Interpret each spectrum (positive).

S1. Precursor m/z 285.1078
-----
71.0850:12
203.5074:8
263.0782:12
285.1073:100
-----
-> Best ion formula, uncertain: C15H18NaO4+. Another ion of the same compound would help confirm this. It comes off at 4.4 min.

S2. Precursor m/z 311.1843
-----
123.0411:20
192.1065:16
209.0261:20
209.1173:77 "C12H17O3+"
209.2590:6
237.1118:100 "C13H17O4+ loss of C4H10O"
255.1263:15
311.1832:45 "C17H27O5+ (precursor)"
-----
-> Best ion formula, uncertain: C17H27O5+. This spectrum alone may not be enough to confirm it. (p = 0.66). It comes off at 4.8 min.

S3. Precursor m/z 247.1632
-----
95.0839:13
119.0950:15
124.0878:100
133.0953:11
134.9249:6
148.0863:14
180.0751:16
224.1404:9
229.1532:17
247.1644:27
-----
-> Possibly a dimer of the ion at 124.0878. Tentative formulas, best first: C11H23N2O4+, score 0.61. If right, neutral C11H22N2O4, [M+H]+. Mass differences fit H2O to 229.1532. It comes off at 5.6 min.

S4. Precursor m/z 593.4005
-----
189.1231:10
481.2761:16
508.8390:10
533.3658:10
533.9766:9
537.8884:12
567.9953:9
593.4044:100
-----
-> Tentatively tris(2-ethylhexyl) 2-acetyloxypropane-1,2,3-tricarboxylate, CCCCC(CC)COC(=O)CC(CC(=O)OCC(CC)CCCC)(OC(C)=O)C(=O)OCC(CC)CCCC (C32H58O8, [M+Na]+). It comes off at 8.6 min.

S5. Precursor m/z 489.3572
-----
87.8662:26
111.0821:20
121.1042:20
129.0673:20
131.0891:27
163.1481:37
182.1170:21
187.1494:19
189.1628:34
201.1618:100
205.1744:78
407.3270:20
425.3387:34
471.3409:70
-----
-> Best ion formula, uncertain: C30H49O5+. Another ion of the same compound would help confirm this. Some main peaks are unassigned, so the spectrum may be mixed. It comes off at 5.2 min.

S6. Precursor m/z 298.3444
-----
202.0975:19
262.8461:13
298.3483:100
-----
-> Best ion formula, uncertain: C20H44N+. A better scan would help confirm this. It comes off at 6.7 min.

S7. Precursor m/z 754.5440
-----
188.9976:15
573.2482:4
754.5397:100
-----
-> Best ion formula, uncertain: C40H77NNaO10+. Another ion of the same compound would help confirm this. It comes off at 8.2 min.

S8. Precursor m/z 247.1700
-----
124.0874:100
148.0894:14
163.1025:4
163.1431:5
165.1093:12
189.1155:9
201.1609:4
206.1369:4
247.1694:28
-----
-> Possibly a dimer of the ion at 124.0874. Tentative formulas, best first: C16H23O2+, score 0.59. It comes off at 7.2 min.

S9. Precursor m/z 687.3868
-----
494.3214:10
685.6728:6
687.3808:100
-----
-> Best ion formula, uncertain: C40H56NaO8+. Another ion of the same compound would help confirm this. (p = 0.78). It comes off at 6.1 min.

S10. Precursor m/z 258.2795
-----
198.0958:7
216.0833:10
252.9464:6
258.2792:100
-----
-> Best ion formula, uncertain: C16H36NO+. It comes off at 6.0 min.

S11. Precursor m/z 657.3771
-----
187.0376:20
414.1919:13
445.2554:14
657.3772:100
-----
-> Best ion formula, uncertain: C39H54NaO7+. Another ion of the same compound would help confirm this. (p = 0.77). It comes off at 6.1 min.

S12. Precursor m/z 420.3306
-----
99.1154:14
171.1370:100 "C10H19O2+"
171.9110:4
192.0791:14
-----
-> Tentatively Triethylene glycol bis(2-ethylhexanoate), CCCCC(CC)C(=O)OCCOCCOCCOC(=O)C(CC)CCCC or a related isomer (C22H42O6, [M+NH4]+). (p = 0.53). It comes off at 7.3 min.
Candidates for C22H42O6 [M+NH4]+, with the chance of each: Triethylene glycol bis(2-ethylhexanoate), CCCCC(CC)C(=O)OCCOCCOCCOC(=O)C(CC)CCCC, p=37%; other, p=63%

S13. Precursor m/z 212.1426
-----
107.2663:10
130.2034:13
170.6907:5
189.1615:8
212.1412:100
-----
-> Composition C15H18N+; not identified further. A better scan would help confirm this. It comes off at 6.3 min.

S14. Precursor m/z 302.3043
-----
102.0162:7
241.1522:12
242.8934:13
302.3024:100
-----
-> Best ion formula, uncertain: C18H40NO2+. It comes off at 5.2 min.

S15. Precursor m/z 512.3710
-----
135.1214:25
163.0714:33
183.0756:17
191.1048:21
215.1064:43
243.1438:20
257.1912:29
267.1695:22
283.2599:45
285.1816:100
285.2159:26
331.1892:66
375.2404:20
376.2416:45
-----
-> Best ion formula, uncertain: C32H50NO4+. A better scan would help confirm this. Some main peaks are unassigned, so the spectrum may be mixed. It comes off at 8.3 min.

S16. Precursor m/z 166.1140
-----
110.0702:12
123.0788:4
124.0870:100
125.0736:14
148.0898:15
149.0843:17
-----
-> Best ion formula, uncertain: C6H14N4Na+. What was isolated is the M+1 isotope of that ion. (p = 0.63). It comes off at 10.0 min.

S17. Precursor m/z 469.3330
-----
225.1626:100 "C17H21+"
229.1596:71 "C16H21O+"
300.0899:16
371.1578:70
433.3010:48
451.3199:79 "C30H43O3+ loss of H2O"
-----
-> Best ion formula, uncertain: C30H45O4+. (p = 0.65). It comes off at 5.7 min.

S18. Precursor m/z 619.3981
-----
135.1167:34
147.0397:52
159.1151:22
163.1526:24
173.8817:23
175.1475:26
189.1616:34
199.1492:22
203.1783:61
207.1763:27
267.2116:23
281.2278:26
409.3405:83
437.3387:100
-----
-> Best ion formula, uncertain: C39H55O6+. It comes off at 6.7 min.

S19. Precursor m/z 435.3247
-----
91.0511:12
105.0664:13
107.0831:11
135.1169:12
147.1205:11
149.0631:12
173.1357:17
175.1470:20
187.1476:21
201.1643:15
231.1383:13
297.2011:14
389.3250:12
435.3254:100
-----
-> Composition C30H43O2+; not identified further. It comes off at 6.1 min.

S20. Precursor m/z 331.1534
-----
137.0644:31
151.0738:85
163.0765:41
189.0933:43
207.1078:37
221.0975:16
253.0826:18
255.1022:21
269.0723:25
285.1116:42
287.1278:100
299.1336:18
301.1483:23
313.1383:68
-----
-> Tentatively Tetrahydrosappanone A Trimethyl Ether, COc1ccc2c(c1)OCC(Cc1ccc(OC)c(OC)c1)C2O or a related isomer (C19H22O5, [M+H]+). Some main peaks are unassigned, so the spectrum may be mixed. It comes off at 3.3 min.

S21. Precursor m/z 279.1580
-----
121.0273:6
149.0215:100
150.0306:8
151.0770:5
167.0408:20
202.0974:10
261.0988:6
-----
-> Composition C16H23O4+; not identified further. A better scan would help confirm this. Some main peaks are unassigned, so the spectrum may be mixed. It comes off at 8.3 min.

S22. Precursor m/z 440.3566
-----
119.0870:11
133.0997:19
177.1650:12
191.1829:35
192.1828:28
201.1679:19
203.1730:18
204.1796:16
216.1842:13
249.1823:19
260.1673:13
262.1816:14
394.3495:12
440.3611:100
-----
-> Mass differences fit CH2O2 to 394.3495. It comes off at 7.1 min.

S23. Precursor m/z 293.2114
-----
97.0638:7 "C6H9O+"
97.1010:10 "C7H13+"
119.0866:12
123.0787:5
143.0855:7 "C11H11+"
145.1021:22 "C11H13+"
157.0956:7
179.1457:14
189.1287:8
223.1331:7 "C13H19O3+ loss of C5H10"
257.1869:14
261.0764:10
275.2002:100 "C18H27O2+ loss of H2O"
-----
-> Likely formula C18H28O3 ([M+H]+, ion C18H29O3+). (p = 0.81). It comes off at 3.9 min.
Candidates for C18H28O3 [M+H]+, with the chance of each: FA 18:4+1O, CCC=CCC1C(=O)C=CC1CCCCCCCC(=O)O, p=15%; Mueggelone, CCC=CCC1OC1C=CC1CCCCCCCC(=O)O1, p=3%; 10-OPDA, CCC=CCC1C=CC(=O)C1CCCCCCCC(=O)O, p=3%; other, p=79%

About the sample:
Organism or sample type: Rosmarinus officinalis
MS platform: Maxis II qTOF
Material: stem
Setting: plant zone 2
Method: Maxis II qTOF
Data set: Rosmarinus officinalis - Rosemary plant - 3D molecular cartography
MassIVE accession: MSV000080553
